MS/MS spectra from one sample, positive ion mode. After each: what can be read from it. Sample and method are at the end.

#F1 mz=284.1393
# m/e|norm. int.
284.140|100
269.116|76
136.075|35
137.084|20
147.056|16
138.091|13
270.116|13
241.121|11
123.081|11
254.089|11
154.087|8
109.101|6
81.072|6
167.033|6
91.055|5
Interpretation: Ion C16H18N3O2+, likely [M+H]+ of C16H17N3O2; structure open. RT = 3.8 min.
Peak assignments: 91.055 C7H7+; 109.101 C8H13+; 123.081 C8H11O+; 136.075 C8H10NO+; 138.091 C8H12NO+; 147.056 C8H7N2O+; 154.087 C8H12NO2+; 284.140 precursor
Structure candidates for C16H17N3O2 [M+H]+, most likely first: COc1ccc(N(C)c2nc(C)nc3oc(C)cc23)cc1 0.36; COc1ccc2nc(Cc3[nH]cc(C)c(=O)c3C)[nH]c2c1 0.14; COc1ccc2c(c1)N1C=C3C(C)C(=O)C(C)=CN3C1N2 0.04; COc1ccc2nc(-n3cc(C)c(=O)c(C)c3C)[nH]c2c1 0.03; something else 0.43

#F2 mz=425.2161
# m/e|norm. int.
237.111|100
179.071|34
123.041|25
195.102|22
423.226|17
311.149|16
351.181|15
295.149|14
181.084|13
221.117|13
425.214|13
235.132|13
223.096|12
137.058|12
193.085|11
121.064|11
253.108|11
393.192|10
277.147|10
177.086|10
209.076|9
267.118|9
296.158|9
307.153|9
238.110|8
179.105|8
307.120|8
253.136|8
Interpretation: Ion C20H34NaO8+, likely [M+Na]+ of C20H34O8; structure open. RT = 9.5 min.
Peak assignments: 123.041 C5H8NaO2+; 137.058 C6H10NaO2+; 179.071 C10H11O3+; 181.084 C8H14NaO3+; 195.102 C11H15O3+; 209.076 C9H14NaO4+; 267.118 C12H20NaO5+; 295.149 C14H24NaO5+; 393.192 C19H30NaO7+; 425.214 precursor

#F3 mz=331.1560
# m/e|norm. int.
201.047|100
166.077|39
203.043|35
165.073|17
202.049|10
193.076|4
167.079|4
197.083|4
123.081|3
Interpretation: Likely 2-[4-[(4-chlorophenyl)-phenylmethyl]piperazin-1-yl]ethanol, OCCN1CCN(C(c2ccccc2)c2ccc(Cl)cc2)CC1 (C19H23ClN2O, [M+H]+). RT = 4.5 min.
Peak assignments: 193.076 C12H14Cl+; 201.047 C13H10Cl+
Structure candidates for C19H23ClN2O [M+H]+, most likely first: 2-[4-[(4-chlorophenyl)-phenylmethyl]piperazin-1-yl]ethanol, OCCN1CCN(C(c2ccccc2)c2ccc(Cl)cc2)CC1 0.74; something else 0.26

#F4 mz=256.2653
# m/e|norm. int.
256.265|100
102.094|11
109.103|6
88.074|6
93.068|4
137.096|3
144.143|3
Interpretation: Ion C16H34NO+, likely [M+H]+ of C16H33NO; structure open. This scan alone may not settle the call. RT = 7.7 min.
Peak assignments: 88.074 C4H10NO+; 93.068 C7H9+; 109.103 C8H13+; 256.265 precursor
Structure candidates for C16H33NO [M+H]+, most likely first: 4-Dodecylmorpholine, CCCCCCCCCCCCN1CCOCC1 0.28; Palmitamide, CCCCCCCCCCCCCCCC(N)=O 0.14; something else 0.58

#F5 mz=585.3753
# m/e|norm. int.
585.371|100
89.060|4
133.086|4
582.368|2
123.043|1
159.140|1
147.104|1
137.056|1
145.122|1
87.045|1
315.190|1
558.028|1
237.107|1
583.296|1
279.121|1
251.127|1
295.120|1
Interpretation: Tentatively CCCCCCCCCCCCCCCCCCOCC(COP(=O)(O)OC1C(O)CC(O)C(O)C1O)OC or a related isomer (C28H57O10P, [M+H]+). This scan alone may not settle the call. RT = 6.5 min.
Peak assignments: 87.045 C4H7O2+; 89.060 C4H9O2+; 123.043 C7H7O2+; 133.086 C6H13O3+; 145.122 C8H17O2+; 159.140 C9H19O2+; 251.127 C14H19O4+; 279.121 C15H19O5+; 295.120 C15H19O6+; 585.371 precursor
Structure candidates for C28H57O10P [M+H]+, most likely first: CCCCCCCCCCCCCCCCCCOCC(COP(=O)(O)OC1C(O)CC(O)C(O)C1O)OC 0.55; something else 0.45

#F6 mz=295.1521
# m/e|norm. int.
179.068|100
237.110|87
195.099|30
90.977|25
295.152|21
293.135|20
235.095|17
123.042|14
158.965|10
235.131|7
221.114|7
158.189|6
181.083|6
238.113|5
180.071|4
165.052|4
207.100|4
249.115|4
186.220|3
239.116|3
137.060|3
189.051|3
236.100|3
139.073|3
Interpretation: Ion formula probably C14H24NaO5+. RT = 12.0 min.
Peak assignments: 90.977 C3NaO2+; 123.042 C5H8NaO2+; 165.052 C7H10NaO3+; 179.068 C8H12NaO3+; 181.083 C8H14NaO3+; 195.099 C9H16NaO3+; 221.114 C11H18NaO3+; 235.095 C11H16NaO4+; 235.131 C12H20NaO3+; 295.152 precursor
Structure candidates for C14H24O5 [M+Na]+, most likely first: 1,2-bis[(4S)-2,2-dimethyl-1,3-dioxolan-4-yl]but-3-en-2-ol, C=CC(O)(CC1COC(C)(C)O1)C1COC(C)(C)O1 0.16; something else 0.84

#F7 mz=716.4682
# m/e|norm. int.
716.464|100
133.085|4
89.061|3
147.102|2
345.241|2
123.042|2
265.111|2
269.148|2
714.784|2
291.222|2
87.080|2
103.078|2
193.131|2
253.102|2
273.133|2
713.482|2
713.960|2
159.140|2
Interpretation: Ion formula probably C34H70NO12S+. This scan alone may not settle the call. RT = 7.0 min.
Peak assignments: 87.080 C5H11O+; 89.061 C4H9O2+; 133.085 C6H13O3+; 147.102 C7H15O3+; 159.140 C9H19O2+; 265.111 C11H21O5S+; 345.241 C22H33O3+; 716.464 precursor

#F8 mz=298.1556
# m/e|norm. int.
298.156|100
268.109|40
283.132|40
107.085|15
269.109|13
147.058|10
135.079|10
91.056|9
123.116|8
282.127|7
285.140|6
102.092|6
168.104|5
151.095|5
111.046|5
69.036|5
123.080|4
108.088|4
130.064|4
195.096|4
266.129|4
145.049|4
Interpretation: Ion formula probably C17H20N3O2+. RT = 3.5 min.
Peak assignments: 91.056 C7H7+; 102.092 C5H12NO+; 107.085 C8H11+; 123.080 C8H11O+; 123.116 C9H15+; 130.064 C9H8N+; 168.104 C9H14NO2+; 266.129 C16H16N3O+; 268.109 C15H14N3O2+; 282.127 C16H16N3O2+; 298.156 precursor

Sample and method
Sample origin: Diceros bicornis
MS platform: maXis
Preparation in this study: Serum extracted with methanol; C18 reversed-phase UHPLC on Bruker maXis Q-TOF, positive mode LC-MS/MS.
Extract: methanol
Treatment: undigested
Material: serum
Study: SD Zoo - Rhino serum - 2020
